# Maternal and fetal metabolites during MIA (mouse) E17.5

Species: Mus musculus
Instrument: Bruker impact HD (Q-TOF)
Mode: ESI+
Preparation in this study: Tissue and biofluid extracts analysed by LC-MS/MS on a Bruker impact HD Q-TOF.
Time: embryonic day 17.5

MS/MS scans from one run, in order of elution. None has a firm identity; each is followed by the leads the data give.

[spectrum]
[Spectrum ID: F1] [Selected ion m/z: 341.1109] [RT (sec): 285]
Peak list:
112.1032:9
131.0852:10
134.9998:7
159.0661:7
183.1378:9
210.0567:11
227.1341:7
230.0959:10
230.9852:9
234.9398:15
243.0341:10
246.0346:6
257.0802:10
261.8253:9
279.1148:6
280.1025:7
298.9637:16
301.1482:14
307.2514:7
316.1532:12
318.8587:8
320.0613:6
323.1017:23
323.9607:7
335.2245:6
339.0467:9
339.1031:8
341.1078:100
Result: The ion is C16H18N2NaO5+. This ion alone may not settle the call.

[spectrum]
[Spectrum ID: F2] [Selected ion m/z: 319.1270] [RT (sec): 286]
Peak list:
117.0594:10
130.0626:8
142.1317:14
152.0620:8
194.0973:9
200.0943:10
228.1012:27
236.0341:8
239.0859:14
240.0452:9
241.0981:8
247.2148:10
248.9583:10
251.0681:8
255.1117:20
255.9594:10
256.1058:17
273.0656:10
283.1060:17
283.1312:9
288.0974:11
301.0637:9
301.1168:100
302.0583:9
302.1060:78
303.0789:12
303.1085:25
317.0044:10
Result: The ion is C16H19N2O5+. This scan alone may not settle the call.

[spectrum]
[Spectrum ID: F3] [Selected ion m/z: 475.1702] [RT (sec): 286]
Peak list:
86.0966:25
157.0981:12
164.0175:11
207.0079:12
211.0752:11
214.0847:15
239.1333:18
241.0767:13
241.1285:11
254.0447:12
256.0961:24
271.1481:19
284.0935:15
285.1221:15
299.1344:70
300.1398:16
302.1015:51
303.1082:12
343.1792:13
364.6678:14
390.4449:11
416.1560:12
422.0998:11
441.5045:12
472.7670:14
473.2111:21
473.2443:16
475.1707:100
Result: Fragments with one fitting formula: 86.0966 C5H12N+. No formula scored well. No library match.

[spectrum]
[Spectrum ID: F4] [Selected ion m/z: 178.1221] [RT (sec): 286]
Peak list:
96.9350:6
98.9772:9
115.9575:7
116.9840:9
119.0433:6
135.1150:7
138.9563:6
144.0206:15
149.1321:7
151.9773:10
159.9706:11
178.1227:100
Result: Ion formula probably C11H16NO+.

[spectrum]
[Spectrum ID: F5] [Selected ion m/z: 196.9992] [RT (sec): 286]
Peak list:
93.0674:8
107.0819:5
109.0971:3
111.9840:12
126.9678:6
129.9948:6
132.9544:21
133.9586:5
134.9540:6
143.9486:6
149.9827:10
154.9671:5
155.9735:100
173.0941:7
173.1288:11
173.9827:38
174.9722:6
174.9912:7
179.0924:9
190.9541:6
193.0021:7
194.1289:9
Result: Likely inorganic or metal-containing ion. This scan alone may not settle the call. (p = 0.75)

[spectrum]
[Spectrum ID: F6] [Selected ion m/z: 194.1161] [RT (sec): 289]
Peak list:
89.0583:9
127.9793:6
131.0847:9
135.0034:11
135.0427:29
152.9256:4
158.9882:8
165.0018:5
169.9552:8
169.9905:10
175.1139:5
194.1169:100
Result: Ion formula probably C11H16NO2+. This scan alone may not settle the call.

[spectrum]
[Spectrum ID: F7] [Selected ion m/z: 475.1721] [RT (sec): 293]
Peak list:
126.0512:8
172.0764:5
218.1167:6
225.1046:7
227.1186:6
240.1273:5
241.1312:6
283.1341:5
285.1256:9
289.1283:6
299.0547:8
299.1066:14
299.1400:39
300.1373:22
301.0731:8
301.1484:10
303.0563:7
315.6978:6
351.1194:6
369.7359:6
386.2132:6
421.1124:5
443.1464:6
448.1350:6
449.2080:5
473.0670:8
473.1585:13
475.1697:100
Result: Neutral losses: CH4O to 443.1464, C6H8O6 to 299.1400. No formula scored well. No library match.

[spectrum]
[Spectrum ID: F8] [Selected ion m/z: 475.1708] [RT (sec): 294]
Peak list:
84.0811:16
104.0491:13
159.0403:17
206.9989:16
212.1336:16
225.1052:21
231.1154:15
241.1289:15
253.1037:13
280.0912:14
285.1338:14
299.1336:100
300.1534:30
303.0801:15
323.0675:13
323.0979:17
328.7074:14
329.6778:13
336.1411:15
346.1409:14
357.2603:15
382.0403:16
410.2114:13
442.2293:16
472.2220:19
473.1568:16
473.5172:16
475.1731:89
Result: Fragments with one fitting formula: 104.0491 C7H6N+, 84.0811 C5H10N+. No formula scored well. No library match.

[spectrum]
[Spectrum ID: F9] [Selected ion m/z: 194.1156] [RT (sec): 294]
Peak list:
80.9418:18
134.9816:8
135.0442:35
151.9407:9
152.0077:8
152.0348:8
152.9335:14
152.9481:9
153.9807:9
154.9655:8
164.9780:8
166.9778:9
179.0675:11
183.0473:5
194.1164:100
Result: Ion formula probably C11H16NO2+. This scan alone may not settle the call.

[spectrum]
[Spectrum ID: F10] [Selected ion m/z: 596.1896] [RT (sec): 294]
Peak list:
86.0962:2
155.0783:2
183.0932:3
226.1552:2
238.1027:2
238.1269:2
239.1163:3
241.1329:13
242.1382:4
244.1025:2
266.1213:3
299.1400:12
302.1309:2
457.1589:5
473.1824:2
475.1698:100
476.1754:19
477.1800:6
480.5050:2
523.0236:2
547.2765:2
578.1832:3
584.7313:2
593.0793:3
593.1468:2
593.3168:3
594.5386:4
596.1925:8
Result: Ion formula probably C22H35N7NaO7S2+. (p = 0.53)

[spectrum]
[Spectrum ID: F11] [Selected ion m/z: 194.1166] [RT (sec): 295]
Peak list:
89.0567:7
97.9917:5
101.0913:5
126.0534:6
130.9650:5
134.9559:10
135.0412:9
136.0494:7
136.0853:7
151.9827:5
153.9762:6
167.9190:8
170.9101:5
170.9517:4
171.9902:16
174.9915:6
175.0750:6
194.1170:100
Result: Ion formula probably C11H16NO2+.

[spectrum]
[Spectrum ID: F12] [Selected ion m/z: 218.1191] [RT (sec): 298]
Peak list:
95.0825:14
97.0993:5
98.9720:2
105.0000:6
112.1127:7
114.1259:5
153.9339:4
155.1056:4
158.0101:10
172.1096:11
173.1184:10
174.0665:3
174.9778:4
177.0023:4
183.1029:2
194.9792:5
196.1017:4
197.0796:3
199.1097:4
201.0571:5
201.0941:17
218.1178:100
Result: Ion formula probably C10H20NO2S+. This spectrum alone may not be enough to confirm it.

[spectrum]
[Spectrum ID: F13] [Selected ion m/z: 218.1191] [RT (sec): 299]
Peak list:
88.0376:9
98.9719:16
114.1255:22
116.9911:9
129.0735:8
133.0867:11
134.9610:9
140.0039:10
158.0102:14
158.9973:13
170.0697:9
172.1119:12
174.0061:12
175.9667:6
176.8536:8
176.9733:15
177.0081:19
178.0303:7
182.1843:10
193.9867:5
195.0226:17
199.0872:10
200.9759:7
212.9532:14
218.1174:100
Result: Neutral losses: CH2O2 to 172.1119. Fragments with one fitting formula: 172.1119 C12H14N+, 114.1255 C7H16N+, 88.0376 C3H6NO2+. No formula scored well. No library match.

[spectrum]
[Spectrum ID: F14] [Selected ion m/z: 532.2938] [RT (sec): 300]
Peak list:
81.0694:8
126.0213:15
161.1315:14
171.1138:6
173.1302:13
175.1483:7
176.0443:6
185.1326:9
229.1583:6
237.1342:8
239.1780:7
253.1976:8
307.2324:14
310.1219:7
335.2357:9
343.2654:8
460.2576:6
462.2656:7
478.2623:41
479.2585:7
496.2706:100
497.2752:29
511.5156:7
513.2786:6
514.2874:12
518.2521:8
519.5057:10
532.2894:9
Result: Ion formula probably C26H46NO8S+. (p = 0.80).
Peak formulas, by exact mass: 81.0694: C6H9+ | 126.0213: C2H8NO3S+ | 161.1315: C12H17+ | 173.1302: C13H17+ | 229.1583: C16H21O+ | 239.1780: C18H23+ | 253.1976: C16H29S+ | 343.2654: C20H39O2S+ loss of C6H7NO6 | 496.2706: C26H42NO6S+ loss of 2 H2O | 532.2894: C26H46NO8S+ precursor
Structure candidates for C26H45NO8S [M+H]+, most likely first: CCC12CCC(O)CC1C(O)C(O)C1C3CCC(C(C)CCC(=O)NCCS(=O)(=O)O)C3C(O)CC12: 7% | CC(CC(O)C(=O)NCCS(=O)(=O)O)C1CC(O)C2C3C(O)CC4CC(O)CCC4(C)C3CCC12C: 6% | CC(CCC(=O)NCCS(=O)(=O)O)C1CCC2C3C(O)CC4C(O)C(O)CCC4(C)C3CC(O)C12C: 5% | not listed: 82%

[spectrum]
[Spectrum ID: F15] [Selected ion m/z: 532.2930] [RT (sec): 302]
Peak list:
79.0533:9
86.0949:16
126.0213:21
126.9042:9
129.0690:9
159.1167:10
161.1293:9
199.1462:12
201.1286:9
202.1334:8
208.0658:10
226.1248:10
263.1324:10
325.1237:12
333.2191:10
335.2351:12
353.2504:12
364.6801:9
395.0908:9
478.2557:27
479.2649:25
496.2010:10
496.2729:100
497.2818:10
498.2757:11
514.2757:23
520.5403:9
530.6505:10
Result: Likely formula C26H45NO8S ([M+H]+, ion C26H46NO8S+). (p = 0.93).
Peak formulas, by exact mass: 79.0533: C6H7+ | 86.0949: C5H12N+ | 126.0213: C2H8NO3S+ | 129.0690: C10H9+ | 159.1167: C12H15+ | 199.1462: C15H19+ | 201.1286: C11H21OS+ | 226.1248: C12H20NOS+ | 325.1237: C16H21O7+ | 333.2191: C24H29O+ loss of C2H17NO7S | 479.2649: C23H43O8S+ loss of C3H3N | 514.2757: C26H44NO7S+ loss of H2O
Structure candidates for C26H45NO8S [M+H]+, most likely first: CC(CCC(=O)NCCS(=O)(=O)O)C1CCC2(O)C3C(O)CC4CC(O)CC(O)C4(C)C3CCC12C: 9% | CC(CCC(=O)NCCS(=O)(=O)O)C1CCC2C3C(O)CC4C(O)C(O)CCC4(C)C3CC(O)C12C: 5% | CCC12CCC(O)CC1C(O)C(O)C1C3CCC(C(C)CCC(=O)NCCS(=O)(=O)O)C3C(O)CC12: 4% | CC(CC(O)C(=O)NCCS(=O)(=O)O)C1CC(O)C2C3C(O)CC4CC(O)CCC4(C)C3CCC12C: 4% | not listed: 78%
